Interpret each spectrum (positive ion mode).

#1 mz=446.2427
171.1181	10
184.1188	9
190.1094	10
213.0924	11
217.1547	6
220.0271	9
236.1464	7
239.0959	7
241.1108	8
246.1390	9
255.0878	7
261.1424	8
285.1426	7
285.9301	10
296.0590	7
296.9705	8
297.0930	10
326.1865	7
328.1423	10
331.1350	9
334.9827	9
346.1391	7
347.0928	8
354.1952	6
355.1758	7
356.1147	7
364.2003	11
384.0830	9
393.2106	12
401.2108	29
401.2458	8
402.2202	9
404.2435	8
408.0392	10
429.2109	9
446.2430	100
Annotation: Tentative composition C27H32N3O3+. Another ion of the same compound would help confirm this. RT = 4.2 min

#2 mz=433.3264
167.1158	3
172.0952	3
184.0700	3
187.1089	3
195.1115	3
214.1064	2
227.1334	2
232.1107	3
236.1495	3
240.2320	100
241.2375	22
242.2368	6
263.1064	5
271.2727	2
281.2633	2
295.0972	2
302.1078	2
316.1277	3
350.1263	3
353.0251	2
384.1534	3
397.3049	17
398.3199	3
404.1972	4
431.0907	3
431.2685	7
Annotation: Neutral losses: 2 H2O to 397.3049. Formula candidates: C22H45N2O6+ (score 0.13, explains 35%). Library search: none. RT = 5.0 min

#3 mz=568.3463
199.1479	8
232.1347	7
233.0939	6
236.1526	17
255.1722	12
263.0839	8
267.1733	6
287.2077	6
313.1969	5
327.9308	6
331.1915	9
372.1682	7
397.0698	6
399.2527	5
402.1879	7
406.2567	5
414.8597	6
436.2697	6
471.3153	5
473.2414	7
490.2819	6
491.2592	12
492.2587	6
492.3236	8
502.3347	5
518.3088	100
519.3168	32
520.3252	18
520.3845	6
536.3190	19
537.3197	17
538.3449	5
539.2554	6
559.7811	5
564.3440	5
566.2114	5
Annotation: Neutral losses: CH4O to 536.3190. Tentative composition C30H50NO9+. (p = 0.54). RT = 4.5 min

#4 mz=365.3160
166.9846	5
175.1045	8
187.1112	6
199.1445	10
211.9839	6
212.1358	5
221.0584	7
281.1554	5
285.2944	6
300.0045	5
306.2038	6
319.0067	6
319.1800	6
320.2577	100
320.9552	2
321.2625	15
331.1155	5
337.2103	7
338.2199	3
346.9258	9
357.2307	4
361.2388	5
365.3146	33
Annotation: Neutral losses: C2H7N to 320.2577. Tentative composition C22H41N2O2+. (p = 0.87). RT = 2.3 min

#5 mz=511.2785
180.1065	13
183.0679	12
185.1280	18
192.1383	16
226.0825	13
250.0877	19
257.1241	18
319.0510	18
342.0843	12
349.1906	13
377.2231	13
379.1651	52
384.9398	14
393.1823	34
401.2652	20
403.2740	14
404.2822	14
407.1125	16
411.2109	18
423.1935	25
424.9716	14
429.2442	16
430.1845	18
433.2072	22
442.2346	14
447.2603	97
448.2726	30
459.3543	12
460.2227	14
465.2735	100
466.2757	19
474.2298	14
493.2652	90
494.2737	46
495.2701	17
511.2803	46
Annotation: Neutral losses: CH2O2 to 465.2735. Tentative composition C29H39N2O6+. (p = 0.55). RT = 4.7 min.
Chance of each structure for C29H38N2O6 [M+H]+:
- Maltophilin, CCC1CC2CC3C4CC=CC(=O)NCCC(O)C5NC(=O)C(=C(O)C=CC4CC(=O)C3C2C1C)C5=O, p=0.20
- Not named, CCC1CC2CC3C=CC=CC(=O)NCCCC4NC(=O)C(=C(O)C=CC(O)C5OC5C3C2C1C)C4=O, p=0.04
- not listed, p=0.76

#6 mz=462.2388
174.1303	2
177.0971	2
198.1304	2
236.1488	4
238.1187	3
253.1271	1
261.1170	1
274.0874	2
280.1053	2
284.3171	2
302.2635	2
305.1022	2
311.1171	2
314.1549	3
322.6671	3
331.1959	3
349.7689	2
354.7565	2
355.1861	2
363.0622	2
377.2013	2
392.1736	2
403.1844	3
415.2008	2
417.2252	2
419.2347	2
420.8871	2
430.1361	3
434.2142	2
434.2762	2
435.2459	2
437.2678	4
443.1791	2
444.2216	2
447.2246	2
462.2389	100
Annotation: Tentative composition C27H32N3O4+. Another ion of the same compound would help confirm this. RT = 4.0 min

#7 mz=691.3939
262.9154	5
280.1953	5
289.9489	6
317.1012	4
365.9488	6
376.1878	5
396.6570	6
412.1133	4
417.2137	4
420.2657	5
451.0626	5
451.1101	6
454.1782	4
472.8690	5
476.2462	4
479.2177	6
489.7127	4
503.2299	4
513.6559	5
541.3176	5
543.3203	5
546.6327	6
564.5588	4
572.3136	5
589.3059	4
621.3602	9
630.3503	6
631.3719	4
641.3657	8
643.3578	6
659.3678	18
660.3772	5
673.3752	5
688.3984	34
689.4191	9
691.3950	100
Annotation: Neutral losses: CH4O to 659.3678, C2H4O2 to 631.3719. No formula scored well. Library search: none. RT = 4.3 min

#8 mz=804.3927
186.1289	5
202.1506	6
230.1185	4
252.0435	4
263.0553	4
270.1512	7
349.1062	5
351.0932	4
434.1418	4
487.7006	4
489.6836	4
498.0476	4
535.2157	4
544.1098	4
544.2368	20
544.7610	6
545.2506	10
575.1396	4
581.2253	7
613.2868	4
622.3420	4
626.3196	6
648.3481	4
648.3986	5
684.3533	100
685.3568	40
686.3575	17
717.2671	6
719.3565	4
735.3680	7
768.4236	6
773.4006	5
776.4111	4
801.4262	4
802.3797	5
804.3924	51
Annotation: Tentative composition C43H59NNaO12+. Another ion of the same compound would help confirm this. (p = 0.78). RT = 5.0 min

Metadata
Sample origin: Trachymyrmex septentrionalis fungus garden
Acquired on: maXis
This injection: method: C18 reversed phase, ESI, maXis Q-TOF; material: fungus garden; extract: dichloromethane/methanol
Title: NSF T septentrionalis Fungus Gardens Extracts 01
